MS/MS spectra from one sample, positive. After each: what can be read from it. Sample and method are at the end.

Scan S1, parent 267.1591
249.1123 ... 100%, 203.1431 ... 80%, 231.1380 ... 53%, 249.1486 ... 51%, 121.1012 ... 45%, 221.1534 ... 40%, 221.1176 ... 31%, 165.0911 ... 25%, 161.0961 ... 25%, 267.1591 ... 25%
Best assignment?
Composition C15H23O4+; not identified further. Retention time: 5.7 min.

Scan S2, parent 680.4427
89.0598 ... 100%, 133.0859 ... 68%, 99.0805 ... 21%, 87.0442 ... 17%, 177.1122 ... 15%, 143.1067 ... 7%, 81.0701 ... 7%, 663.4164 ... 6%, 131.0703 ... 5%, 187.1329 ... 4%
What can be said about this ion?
Fragment formulas: 133.0859 C6H13O3+, 99.0805 C6H11O+, 89.0598 C4H9O2+, 87.0442 C4H7O2+. [M+NH4]+ of C30H62O15; a weak lead is OCCOCCOCCOCCOCCOCCOCCCCOCCOCCOCCOCCOCCOCCOCCO or something close to it. Class: Organooxygen compounds. Retention time: 5.7 min.
Possible structures for C30H62O15 [M+NH4]+ (probability): CCOCCOCCOCCOCCOCCOCCOCCOCCOCCOCCOCCOCCOCCOCCO: 0.30; OCCOCCOCCOCCOCCOCCOCCCCOCCOCCOCCOCCOCCOCCOCCO: 0.17; none of these: 0.53

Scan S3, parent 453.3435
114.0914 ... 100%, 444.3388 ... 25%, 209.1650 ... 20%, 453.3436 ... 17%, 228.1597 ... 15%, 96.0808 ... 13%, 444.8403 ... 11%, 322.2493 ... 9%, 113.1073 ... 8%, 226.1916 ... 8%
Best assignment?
Peaks explained: 228.1597 C12H22NO3+, 209.1650 C12H21N2O+, 114.0914 C6H12NO+. Tentatively O=C1CCCCCNC(=O)CCCCCNC(=O)CCCCCNC(=O)CCCCCN1 (C24H44N4O4, [M+H]+). Retention time: 5.6 min.
Possible structures for C24H44N4O4 [M+H]+ (probability): O=C1CCCCCNC(=O)CCCCCNC(=O)CCCCCNC(=O)CCCCCN1: 0.55; none of these: 0.45

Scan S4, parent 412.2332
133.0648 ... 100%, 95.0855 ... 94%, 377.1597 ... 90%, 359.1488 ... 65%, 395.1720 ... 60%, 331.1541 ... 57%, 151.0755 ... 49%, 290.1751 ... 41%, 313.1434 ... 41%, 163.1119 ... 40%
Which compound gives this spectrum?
Tentative composition C21H34NO7+. A better scan would help confirm this. Retention time: 5.7 min.

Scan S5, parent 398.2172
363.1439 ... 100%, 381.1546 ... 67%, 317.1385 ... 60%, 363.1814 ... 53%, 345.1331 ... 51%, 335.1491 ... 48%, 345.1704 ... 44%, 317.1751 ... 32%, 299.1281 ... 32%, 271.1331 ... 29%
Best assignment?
Assigned ions: 363.1814 C20H27O6+, 345.1704 C20H25O5+, 335.1491 C18H23O6+, 317.1385 C18H21O5+. Likely formula C20H28O7 ([M+NH4]+, ion C20H32NO7+). Retention time: 5.8 min.

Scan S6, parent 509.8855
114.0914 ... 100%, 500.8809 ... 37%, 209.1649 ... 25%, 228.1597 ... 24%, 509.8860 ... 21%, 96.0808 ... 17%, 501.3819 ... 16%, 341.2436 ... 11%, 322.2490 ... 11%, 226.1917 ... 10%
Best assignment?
Fragments with one fitting formula: 114.0914 C6H12NO+, 96.0808 C6H10N+. Retention time: 5.8 min.

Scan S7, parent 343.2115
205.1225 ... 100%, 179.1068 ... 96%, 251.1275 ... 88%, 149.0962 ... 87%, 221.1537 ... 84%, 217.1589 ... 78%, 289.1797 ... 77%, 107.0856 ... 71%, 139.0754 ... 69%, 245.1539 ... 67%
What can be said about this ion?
Fragment formulas: 289.1797 C18H25O3+, 221.1537 C14H21O2+, 217.1589 C15H21O+, 179.1068 C11H15O2+, 149.0962 C10H13O+, 107.0856 C8H11+. Likely formula C18H30O6 ([M+H]+, ion C18H31O6+). Retention time: 5.6 min.

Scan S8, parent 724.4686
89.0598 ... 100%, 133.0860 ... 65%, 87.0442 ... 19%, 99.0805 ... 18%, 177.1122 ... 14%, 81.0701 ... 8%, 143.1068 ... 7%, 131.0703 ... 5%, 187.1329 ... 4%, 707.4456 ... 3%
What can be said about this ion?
Fragments: 133.0860 C6H13O3+, 99.0805 C6H11O+, 89.0598 C4H9O2+, 87.0442 C4H7O2+. Tentative composition C32H70NO16+. Retention time: 5.8 min.
Possible structures for C32H66O16 [M+NH4]+ (probability): OCCOCCOCCOCCOCCOCCOCCOCCCCOCCOCCOCCOCCOCCOCCOCCO (in silico): 0.11; CCOCCOCCOCCOCCOCCOCCOCCOCCOCCOCCOCCOCCOCCOCCOCCO: 0.04; none of these: 0.85

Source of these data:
Source given for the study: environmental samples
Instrument: Q Exactive
Study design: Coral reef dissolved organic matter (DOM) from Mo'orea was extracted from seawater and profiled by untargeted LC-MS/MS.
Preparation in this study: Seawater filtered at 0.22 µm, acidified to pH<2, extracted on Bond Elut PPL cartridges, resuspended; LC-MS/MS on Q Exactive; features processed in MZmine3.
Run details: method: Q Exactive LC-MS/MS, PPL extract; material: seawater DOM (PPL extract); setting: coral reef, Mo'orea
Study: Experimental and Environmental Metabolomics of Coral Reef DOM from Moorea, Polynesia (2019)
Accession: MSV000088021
